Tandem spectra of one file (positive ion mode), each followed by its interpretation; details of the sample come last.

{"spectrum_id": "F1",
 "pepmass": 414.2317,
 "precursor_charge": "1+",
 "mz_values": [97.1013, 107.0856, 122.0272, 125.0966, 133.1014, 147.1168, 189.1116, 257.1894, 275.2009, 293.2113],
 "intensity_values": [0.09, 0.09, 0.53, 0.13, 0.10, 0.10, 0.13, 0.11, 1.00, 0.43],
 "assignment": ["C7H13+", "C8H11+", "C3H8NO2S+", "C8H13O+", "C10H13+", "C11H15+", "C9H17O4+", "C18H25O+", "C18H27O2+", "C18H29O3+"]}
Annotation: Likely formula C21H35NO5S ([M+H]+, ion C21H36NO5S+). (p = 0.72). It comes off at 8.6 min.

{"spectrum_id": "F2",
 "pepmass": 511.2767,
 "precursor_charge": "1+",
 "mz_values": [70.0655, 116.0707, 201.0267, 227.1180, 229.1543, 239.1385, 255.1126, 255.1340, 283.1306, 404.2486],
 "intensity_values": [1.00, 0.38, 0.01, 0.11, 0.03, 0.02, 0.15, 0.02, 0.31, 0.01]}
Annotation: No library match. Formula: undetermined. Fragments with one fitting formula: 116.0707 C5H10NO2+, 70.0655 C4H8N+. Possible markers: 70.0655 (proline immonium). It comes off at 8.6 min.

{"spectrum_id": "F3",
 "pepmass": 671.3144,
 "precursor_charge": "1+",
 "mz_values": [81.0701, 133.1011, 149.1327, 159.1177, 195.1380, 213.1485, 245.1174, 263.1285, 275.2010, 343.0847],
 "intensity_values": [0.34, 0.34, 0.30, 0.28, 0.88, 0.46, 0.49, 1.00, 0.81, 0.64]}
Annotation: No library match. Formula: undetermined. Fragments with one fitting formula: 149.1327 C11H17+, 133.1011 C10H13+, 81.0701 C6H9+. It comes off at 8.7 min.

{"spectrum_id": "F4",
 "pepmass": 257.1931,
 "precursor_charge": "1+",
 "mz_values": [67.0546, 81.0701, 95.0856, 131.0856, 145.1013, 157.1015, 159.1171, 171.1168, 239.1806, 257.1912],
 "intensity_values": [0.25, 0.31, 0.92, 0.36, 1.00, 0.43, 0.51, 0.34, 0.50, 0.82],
 "assignment": ["C5H7+", "C6H9+", "C7H11+", "C10H11+", "C11H13+", "C12H13+", "C12H15+ loss of C6H10O", "C13H15+ loss of C5H10O", "C18H23+ loss of H2O", "precursor"]}
Annotation: Tentative composition C18H25O+. (p = 0.80). It comes off at 8.9 min.

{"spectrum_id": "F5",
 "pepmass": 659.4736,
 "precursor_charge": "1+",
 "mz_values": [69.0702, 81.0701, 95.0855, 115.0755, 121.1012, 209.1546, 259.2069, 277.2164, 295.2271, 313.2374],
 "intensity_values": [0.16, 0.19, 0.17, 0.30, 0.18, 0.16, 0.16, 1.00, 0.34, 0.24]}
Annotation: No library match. Ranked ion formulas (unconfirmed): C36H67O10+ 0.83. The first would be C36H66O10 as [M+H]+. Assuming C36H67O10+: fragment formulas: 313.2374 C18H33O4+, 295.2271 C18H31O3+, 277.2164 C18H29O2+, 259.2069 C18H27O+, 209.1546 C13H21O2+, 121.1012 C9H13+, 115.0755 C6H11O2+, 95.0855 C7H11+, 81.0701 C6H9+, 69.0702 C5H9+. It comes off at 9.0 min.

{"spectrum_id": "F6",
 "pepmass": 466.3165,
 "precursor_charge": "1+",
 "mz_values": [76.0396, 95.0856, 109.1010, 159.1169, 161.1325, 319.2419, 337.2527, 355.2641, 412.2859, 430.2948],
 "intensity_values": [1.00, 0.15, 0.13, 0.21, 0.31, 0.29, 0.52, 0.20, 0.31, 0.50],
 "assignment": ["C2H6NO2+", "C7H11+", "C8H13+", "C12H15+", "C12H17+", "C24H31+", "C24H33O+", "C24H35O2+", "C26H38NO3+ loss of 3 H2O", "C26H40NO4+ loss of 2 H2O"]}
Annotation: Tentatively glycohyocholic acid, CC(CCC(=O)NCC(=O)O)C1CCC2C3C(O)C(O)C4CC(O)CCC4(C)C3CCC12C (C26H43NO6, [M+H]+). Likely class: Steroids and steroid derivatives. (p = 0.68). It comes off at 9.0 min.
Candidates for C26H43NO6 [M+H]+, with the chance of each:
- 0.68 glycohyocholic acid, CC(CCC(=O)NCC(=O)O)C1CCC2C3C(O)C(O)C4CC(O)CCC4(C)C3CCC12C
- 0.32 something else

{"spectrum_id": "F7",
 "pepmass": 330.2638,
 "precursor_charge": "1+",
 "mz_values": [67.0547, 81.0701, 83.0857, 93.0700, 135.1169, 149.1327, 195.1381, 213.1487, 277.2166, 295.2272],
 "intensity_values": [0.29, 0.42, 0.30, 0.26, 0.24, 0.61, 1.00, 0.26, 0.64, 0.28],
 "assignment": ["C5H7+", "C6H9+", "C6H11+", "C7H9+", "C10H15+", "C11H17+", "", "C12H21O3+", "C18H29O2+ loss of 2 H2O + NH3", "C18H31O3+ loss of H2O + NH3"]}
Annotation: Likely formula C18H32O4 ([M+NH4]+, ion C18H36NO4+). (p = 0.95). It comes off at 9.2 min.

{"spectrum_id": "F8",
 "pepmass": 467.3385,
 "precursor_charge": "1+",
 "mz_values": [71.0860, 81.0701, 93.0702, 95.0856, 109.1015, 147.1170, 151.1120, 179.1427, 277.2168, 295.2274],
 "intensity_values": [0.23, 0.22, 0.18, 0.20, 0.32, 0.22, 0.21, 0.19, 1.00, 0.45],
 "assignment": ["C5H11+", "C6H9+", "C7H9+", "C7H11+", "C8H13+", "C11H15+", "C10H15O+", "C12H19O+", "C18H29O2+", "C18H31O3+"]}
Annotation: Tentative composition C27H47O6+. (p = 0.60). It comes off at 9.2 min.

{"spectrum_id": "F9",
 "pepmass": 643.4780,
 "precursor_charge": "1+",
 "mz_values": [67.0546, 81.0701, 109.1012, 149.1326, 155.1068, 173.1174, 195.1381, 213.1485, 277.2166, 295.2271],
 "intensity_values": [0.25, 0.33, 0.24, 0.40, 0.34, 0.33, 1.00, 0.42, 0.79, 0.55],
 "assignment": ["C5H7+", "C6H9+", "C8H13+", "C11H17+", "C9H15O2+", "C9H17O3+", "C12H19O2+", "C12H21O3+", "C18H29O2+", "C18H31O3+"]}
Annotation: Tentative composition C36H67O9+. Another ion of the same compound would help confirm this. (p = 0.84). It comes off at 9.2 min.

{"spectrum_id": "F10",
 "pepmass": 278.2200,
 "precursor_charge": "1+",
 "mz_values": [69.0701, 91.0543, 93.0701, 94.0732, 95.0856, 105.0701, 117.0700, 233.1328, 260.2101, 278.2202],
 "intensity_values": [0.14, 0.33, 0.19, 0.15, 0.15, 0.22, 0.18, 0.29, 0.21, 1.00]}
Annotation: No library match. Formula: undetermined. Neutral losses: H2O to 260.2101. Fragments with one fitting formula: 95.0856 C7H11+, 69.0701 C5H9+. It comes off at 9.3 min.

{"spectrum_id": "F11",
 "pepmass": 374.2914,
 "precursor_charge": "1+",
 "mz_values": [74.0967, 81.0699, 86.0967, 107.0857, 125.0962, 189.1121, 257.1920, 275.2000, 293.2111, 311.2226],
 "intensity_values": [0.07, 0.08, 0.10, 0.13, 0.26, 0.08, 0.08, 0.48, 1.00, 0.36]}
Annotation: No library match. Ranked ion formulas (unconfirmed): C20H40NO5+ 0.52. Assuming C20H40NO5+: fragments: 311.2226 C18H31O4+, 293.2111 C18H29O3+, 275.2000 C18H27O2+, 189.1121 C9H17O4+, 125.0962 C8H13O+, 107.0857 C8H11+, 86.0967 C5H12N+, 81.0699 C6H9+, 74.0967 C4H12N+. It comes off at 9.6 min.

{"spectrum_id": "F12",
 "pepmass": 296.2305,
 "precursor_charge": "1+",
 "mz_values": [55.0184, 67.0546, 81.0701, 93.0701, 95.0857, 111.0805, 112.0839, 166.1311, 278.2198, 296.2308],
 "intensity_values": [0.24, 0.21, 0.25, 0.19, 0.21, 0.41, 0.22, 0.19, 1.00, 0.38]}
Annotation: Composition C18H31O3+; not identified further. What was isolated is the M+1 isotope of that ion. (p = 0.98). It comes off at 9.7 min.

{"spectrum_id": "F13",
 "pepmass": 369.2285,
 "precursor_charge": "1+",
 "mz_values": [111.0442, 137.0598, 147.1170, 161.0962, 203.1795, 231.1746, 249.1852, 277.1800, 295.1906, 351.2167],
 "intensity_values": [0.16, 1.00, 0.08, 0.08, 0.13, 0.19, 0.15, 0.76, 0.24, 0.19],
 "assignment": ["C6H7O2+", "C8H9O2+", "C11H15+", "C11H13O+", "C15H23+", "C16H23O+", "C16H25O2+", "C17H25O3+ loss of C3H8O3", "C17H27O4+ loss of C3H6O2", "C20H31O5+ loss of H2O"]}
Annotation: Likely formula C20H32O6 ([M+H]+, ion C20H33O6+). (p = 0.83). It comes off at 9.8 min.

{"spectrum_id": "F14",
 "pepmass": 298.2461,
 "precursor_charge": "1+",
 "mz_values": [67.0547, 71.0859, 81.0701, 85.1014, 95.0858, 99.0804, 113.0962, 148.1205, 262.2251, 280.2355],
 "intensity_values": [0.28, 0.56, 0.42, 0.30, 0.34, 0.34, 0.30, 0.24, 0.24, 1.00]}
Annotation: Composition C18H33O3+; not identified further. What was isolated is the M+1 isotope of that ion. It comes off at 9.9 min.

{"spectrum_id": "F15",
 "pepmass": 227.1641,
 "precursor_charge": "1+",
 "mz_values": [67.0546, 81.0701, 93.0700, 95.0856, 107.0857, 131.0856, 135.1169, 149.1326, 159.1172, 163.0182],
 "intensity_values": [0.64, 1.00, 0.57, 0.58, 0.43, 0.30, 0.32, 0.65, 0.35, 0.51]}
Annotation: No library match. Formula: undetermined. Fragments with one fitting formula: 149.1326 C11H17+, 135.1169 C10H15+, 107.0857 C8H11+, 95.0856 C7H11+, 93.0700 C7H9+, 81.0701 C6H9+, 67.0546 C5H7+. It comes off at 10.2 min.

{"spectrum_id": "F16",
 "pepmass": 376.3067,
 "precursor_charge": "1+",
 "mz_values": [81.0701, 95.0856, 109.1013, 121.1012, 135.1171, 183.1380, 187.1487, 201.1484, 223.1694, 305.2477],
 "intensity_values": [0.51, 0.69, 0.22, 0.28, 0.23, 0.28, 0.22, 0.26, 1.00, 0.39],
 "assignment": ["C6H9+", "C7H11+", "C8H13+", "C9H13+", "C10H15+", "C11H19O2+", "C14H19+", "C11H21O3+", "", "C20H33O2+ loss of H9NO3"]}
Annotation: Likely formula C20H38O5 ([M+NH4]+, ion C20H42NO5+). (p = 0.77). It comes off at 10.3 min.

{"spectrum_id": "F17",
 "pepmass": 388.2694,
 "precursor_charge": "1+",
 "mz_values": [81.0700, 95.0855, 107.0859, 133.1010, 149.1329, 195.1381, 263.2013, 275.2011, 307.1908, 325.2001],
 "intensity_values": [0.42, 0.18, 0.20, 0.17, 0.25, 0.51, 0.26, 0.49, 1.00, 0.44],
 "assignment": ["C6H9+", "C7H11+", "C8H11+", "C10H13+", "C11H17+", "C12H19O2+", "C17H27O2+", "C18H27O2+", "C18H27O4+ loss of C2H11NO2", "C18H29O5+ loss of C2H9NO"]}
Annotation: Tentative composition C20H38NO6+. Another ion of the same compound would help confirm this. (p = 0.87). It comes off at 10.3 min.

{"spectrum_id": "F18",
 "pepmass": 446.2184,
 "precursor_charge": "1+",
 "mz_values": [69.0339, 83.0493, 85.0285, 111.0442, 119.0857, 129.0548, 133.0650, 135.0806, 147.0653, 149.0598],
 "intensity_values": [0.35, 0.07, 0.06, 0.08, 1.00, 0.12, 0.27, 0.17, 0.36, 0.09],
 "assignment": ["C4H5O+", "C5H7O+", "C4H5O2+", "C6H7O2+", "C9H11+", "C6H9O3+", "C9H9O+", "C9H11O+", "C6H11O4+", "C9H9O2+"]}
Annotation: Tentative composition C24H32NO7+. Another ion of the same compound would help confirm this. (p = 0.80). It comes off at 10.5 min.

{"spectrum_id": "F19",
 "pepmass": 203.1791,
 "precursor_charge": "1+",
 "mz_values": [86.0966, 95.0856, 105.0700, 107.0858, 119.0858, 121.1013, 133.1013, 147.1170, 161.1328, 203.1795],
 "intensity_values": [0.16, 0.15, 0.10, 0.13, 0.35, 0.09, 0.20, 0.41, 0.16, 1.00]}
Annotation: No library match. Formula: undetermined. Neutral losses: C3H6 to 161.1328, C4H8 to 147.1170. Fragments with one fitting formula: 161.1328 C12H17+, 147.1170 C11H15+, 133.1013 C10H13+, 121.1013 C9H13+, 119.0858 C9H11+, 107.0858 C8H11+, 105.0700 C8H9+, 95.0856 C7H11+. It comes off at 10.5 min.

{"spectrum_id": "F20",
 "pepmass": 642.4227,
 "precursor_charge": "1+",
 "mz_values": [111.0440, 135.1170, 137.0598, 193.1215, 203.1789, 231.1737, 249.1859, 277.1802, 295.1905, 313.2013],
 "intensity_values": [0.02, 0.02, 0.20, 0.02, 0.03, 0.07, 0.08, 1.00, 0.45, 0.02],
 "assignment": ["", "", "C8H9O2+", "", "", "C16H23O+", "C16H25O2+", "C17H25O3+", "C17H27O4+", ""]}
Annotation: Likely formula C17H28O5 ([2M+NH4]+, ion C34H60NO10+). Another ion of the same compound would help confirm this. (p = 0.87). It comes off at 10.6 min.

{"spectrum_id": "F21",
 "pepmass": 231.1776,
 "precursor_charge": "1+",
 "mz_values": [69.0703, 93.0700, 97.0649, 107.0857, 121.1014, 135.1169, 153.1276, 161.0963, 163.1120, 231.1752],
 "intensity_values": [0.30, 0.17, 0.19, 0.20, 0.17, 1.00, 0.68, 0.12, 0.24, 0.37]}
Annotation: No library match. Ranked ion formulas (unconfirmed): C13H27OS+ 0.71. The first would be C13H26OS as [M+H]+. Assuming C13H27OS+: fragments: 153.1276 C10H17O+, 135.1169 C10H15+, 121.1014 C9H13+, 107.0857 C8H11+, 97.0649 C6H9O+, 93.0700 C7H9+, 69.0703 C5H9+. It comes off at 10.6 min.

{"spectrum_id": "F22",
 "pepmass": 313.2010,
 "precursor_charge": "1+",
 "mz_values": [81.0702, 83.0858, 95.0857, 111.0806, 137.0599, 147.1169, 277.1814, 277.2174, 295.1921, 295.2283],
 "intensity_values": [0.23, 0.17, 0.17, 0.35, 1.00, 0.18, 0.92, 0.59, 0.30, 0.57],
 "assignment": ["C6H9+", "C6H11+", "C7H11+", "C7H11O+", "C8H9O2+", "C11H15+", "", "", "", ""]}
Annotation: Likely formula C17H28O5 ([M+H]+, ion C17H29O5+). (p = 0.77). It comes off at 10.6 min.

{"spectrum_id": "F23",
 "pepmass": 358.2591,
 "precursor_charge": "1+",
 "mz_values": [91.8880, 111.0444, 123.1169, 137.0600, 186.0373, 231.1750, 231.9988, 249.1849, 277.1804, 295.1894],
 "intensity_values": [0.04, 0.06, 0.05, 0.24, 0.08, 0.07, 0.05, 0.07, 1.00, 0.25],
 "assignment": ["", "C6H7O2+", "C9H15+", "C8H9O2+", "", "C16H23O+", "", "C16H25O2+", "C17H25O3+ loss of C2H11NO2", ""]}
Annotation: [M+NH4]+ of C19H32O5; a weak lead is COC(=O)CCCCCCCCCCC1(OC)OC(=O)C(C)=C1C or something close to it. (p = 0.58). It comes off at 10.6 min.
Candidates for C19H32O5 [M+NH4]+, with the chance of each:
- 0.58 COC(=O)CCCCCCCCCCC1(OC)OC(=O)C(C)=C1C
- 0.04 COC1(OC)CC(=O)C(CCCCCCCCCCO)=C(C)C1=O
- 0.38 something else

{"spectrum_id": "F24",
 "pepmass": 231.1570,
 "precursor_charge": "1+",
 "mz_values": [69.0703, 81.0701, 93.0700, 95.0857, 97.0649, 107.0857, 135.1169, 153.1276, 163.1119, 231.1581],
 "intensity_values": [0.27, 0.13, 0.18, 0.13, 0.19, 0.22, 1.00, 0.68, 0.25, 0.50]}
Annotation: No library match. Formula: undetermined. It comes off at 10.6 min.

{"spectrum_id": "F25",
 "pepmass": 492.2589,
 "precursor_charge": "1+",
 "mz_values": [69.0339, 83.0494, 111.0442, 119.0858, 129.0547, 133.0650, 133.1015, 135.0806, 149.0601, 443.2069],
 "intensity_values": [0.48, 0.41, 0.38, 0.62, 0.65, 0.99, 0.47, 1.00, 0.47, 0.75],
 "assignment": ["C4H5O+", "C5H7O+", "C6H7O2+", "C9H11+", "C6H9O3+", "C9H9O+", "C10H13+", "C9H11O+", "C9H9O2+", "C25H31O7+ loss of CH7NO"]}
Annotation: Likely formula C26H34O8 ([M+NH4]+, ion C26H38NO8+). (p = 0.85). It comes off at 10.9 min.

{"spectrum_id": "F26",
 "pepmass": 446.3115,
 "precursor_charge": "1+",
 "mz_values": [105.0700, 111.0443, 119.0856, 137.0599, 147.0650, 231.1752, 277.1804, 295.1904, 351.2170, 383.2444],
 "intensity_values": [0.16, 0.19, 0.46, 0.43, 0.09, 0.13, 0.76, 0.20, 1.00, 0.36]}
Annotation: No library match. Ranked ion formulas (unconfirmed): C23H44NO7+ 0.44. Fragments with one fitting formula: 119.0856 C9H11+, 111.0443 C6H7O2+, 105.0700 C8H9+. It comes off at 10.9 min.

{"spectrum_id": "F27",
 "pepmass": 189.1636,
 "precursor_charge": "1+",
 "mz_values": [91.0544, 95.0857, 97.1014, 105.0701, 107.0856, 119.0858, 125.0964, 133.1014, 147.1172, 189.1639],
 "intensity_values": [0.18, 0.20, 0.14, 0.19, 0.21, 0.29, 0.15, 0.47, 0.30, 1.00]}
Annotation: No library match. Formula: undetermined. Neutral losses: C3H6 to 147.1172, C4H8 to 133.1014. Fragments with one fitting formula: 147.1172 C11H15+, 133.1014 C10H13+, 119.0858 C9H11+, 107.0856 C8H11+, 105.0701 C8H9+, 97.1014 C7H13+, 95.0857 C7H11+, 91.0544 C7H7+. Possible markers: 91.0544 (benzyl or tropylium). It comes off at 11.0 min.

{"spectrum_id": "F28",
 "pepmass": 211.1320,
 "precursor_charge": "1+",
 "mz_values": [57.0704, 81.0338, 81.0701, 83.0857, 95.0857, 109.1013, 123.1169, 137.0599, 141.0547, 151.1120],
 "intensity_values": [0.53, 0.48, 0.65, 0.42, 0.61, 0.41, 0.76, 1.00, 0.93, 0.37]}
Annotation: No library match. Formula: undetermined. Neutral losses: C2H4O2 to 151.1120. Fragments with one fitting formula: 151.1120 C10H15O+, 141.0547 C7H9O3+, 123.1169 C9H15+, 109.1013 C8H13+, 95.0857 C7H11+, 83.0857 C6H11+, 81.0701 C6H9+, 81.0338 C5H5O+, 57.0704 C4H9+. It comes off at 11.0 min.

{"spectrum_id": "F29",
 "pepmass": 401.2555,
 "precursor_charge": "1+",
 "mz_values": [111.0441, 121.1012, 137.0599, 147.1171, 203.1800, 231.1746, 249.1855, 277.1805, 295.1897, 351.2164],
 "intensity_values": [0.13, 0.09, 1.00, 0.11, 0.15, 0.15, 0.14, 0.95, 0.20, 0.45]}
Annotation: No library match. Formula: undetermined. Fragments with one fitting formula: 147.1171 C11H15+, 121.1012 C9H13+, 111.0441 C6H7O2+. It comes off at 11.0 min.

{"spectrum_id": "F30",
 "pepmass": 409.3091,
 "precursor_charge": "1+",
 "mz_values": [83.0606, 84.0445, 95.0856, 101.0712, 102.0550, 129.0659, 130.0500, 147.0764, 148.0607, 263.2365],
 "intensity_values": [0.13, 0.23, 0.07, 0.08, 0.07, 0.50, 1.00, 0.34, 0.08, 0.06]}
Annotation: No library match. Ranked ion formulas (unconfirmed): C20H45N2O4S+ 0.47. Fragments with one fitting formula: 148.0607 C5H10NO4+, 147.0764 C5H11N2O3+, 130.0500 C5H8NO3+, 129.0659 C5H9N2O2+, 102.0550 C4H8NO2+, 101.0712 C4H9N2O+, 95.0856 C7H11+, 84.0445 C4H6NO+, 83.0606 C4H7N2+. Possible markers: 84.0445 (glutamate or glutamine fragment). It comes off at 11.1 min.

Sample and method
Source given for the study: 818|Bacteroides thetaiotaomicron
Acquired on: Q Exactive
Preparation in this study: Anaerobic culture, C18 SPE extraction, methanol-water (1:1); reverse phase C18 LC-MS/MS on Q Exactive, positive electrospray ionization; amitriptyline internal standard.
Medium: PSB
Method: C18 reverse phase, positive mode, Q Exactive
Time: 72 h
Treatment: Lettuce extract
Extract: C18 SPE, methanol-water (1:1)
Data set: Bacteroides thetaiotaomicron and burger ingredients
Tags: anaerobic bacteria, human gut microbiome, food ingredients, burger
Repository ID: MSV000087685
